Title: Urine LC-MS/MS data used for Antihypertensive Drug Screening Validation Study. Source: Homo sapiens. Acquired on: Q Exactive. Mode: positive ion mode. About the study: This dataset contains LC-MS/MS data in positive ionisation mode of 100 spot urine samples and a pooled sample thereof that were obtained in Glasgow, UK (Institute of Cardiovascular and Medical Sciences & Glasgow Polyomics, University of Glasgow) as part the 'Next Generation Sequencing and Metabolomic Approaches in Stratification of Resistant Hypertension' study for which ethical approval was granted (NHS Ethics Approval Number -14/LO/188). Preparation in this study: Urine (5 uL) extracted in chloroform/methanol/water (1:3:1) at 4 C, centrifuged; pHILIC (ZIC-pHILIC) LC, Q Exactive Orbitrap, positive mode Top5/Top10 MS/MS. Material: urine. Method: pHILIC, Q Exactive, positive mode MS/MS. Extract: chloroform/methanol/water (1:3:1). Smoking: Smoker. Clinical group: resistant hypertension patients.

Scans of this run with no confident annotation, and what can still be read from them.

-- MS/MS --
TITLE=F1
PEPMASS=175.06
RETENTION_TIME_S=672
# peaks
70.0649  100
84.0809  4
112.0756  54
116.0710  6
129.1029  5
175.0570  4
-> Fragments with one fitting formula: 112.0756 C6H10NO+, 70.0649 C4H8N+. Commonly read as 70.0649 (proline immonium), though other structures fit.

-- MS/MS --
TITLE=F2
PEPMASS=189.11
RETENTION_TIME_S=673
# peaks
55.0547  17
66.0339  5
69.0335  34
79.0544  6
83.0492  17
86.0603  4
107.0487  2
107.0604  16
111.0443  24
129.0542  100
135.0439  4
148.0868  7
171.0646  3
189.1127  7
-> Fragments with one fitting formula: 129.0542 C6H9O3+, 107.0604 C6H7N2+.

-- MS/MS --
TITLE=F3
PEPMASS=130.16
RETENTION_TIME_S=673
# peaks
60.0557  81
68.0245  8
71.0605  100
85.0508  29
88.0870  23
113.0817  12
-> Not annotated.

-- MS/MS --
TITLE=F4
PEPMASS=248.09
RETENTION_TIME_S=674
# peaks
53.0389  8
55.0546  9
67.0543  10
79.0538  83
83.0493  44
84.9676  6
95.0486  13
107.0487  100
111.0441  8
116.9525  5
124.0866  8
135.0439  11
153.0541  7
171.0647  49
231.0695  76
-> Fragments with one fitting formula: 124.0866 C6H10N3+, 111.0441 C6H7O2+, 83.0493 C5H7O+, 79.0538 C6H7+, 67.0543 C5H7+, 55.0546 C4H7+, 53.0389 C4H5+.

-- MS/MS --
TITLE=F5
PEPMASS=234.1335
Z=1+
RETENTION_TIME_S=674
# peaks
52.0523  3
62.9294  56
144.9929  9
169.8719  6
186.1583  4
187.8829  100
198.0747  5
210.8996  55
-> Reads as inorganic or metal-containing ion. Confidence 0.80.

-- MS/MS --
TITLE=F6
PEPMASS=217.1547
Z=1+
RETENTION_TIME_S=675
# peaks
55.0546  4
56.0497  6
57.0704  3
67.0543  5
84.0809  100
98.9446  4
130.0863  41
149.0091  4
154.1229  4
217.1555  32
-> Fragments with one fitting formula: 130.0863 C6H12NO2+, 84.0809 C5H10N+, 67.0543 C5H7+, 56.0497 C3H6N+. Commonly read as 84.0809 (lysine or pipecolate immonium), though other structures fit.

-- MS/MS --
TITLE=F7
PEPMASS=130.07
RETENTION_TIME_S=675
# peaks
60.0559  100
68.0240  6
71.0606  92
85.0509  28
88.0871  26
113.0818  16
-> Unassigned.

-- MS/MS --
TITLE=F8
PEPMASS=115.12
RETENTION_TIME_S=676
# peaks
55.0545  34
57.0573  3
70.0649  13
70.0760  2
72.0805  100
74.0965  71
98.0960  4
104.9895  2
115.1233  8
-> No annotation.

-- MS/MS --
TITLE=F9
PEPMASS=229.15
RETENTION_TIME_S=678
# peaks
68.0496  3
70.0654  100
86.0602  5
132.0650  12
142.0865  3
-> Fragments with one fitting formula: 70.0654 C4H8N+. Commonly read as 70.0654 (proline immonium), though other structures fit.

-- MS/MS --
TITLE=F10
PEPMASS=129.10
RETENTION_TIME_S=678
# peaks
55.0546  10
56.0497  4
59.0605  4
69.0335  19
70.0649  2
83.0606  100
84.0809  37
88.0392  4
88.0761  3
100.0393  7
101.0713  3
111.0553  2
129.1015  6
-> Fragments with one fitting formula: 83.0606 C4H7N2+.

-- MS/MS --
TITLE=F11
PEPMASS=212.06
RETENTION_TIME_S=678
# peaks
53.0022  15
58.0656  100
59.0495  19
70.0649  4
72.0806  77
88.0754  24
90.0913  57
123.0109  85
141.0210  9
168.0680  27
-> Fragments with one fitting formula: 90.0913 C4H12NO+, 88.0754 C4H10NO+, 72.0806 C4H10N+, 59.0495 C3H7O+, 58.0656 C3H8N+.

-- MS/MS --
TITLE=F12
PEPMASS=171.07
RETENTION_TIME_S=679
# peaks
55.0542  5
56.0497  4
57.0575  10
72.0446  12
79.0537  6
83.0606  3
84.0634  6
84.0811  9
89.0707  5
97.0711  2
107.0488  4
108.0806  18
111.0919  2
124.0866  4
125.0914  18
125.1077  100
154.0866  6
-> Fragments with one fitting formula: 108.0806 C7H10N+, 84.0811 C5H10N+.

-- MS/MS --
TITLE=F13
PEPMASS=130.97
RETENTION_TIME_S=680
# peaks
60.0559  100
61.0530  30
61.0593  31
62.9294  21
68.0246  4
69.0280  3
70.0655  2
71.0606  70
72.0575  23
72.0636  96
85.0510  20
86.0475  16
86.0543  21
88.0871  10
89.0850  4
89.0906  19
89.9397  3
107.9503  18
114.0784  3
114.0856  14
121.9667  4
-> Reads as inorganic or metal-containing ion. This scan alone may not settle the call. Confidence 0.78.

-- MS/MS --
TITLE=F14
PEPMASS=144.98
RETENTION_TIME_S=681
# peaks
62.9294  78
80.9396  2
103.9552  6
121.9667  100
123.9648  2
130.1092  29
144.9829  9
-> Reads as inorganic or metal-containing ion. Confidence 0.80.

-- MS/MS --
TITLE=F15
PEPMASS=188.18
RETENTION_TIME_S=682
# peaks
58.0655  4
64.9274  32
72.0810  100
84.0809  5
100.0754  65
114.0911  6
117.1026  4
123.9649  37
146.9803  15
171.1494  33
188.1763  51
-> Unknown.

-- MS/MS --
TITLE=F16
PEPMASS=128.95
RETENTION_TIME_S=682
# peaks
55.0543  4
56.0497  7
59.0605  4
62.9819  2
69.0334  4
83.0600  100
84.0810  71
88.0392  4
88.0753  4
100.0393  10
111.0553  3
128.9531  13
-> No confident match or formula.
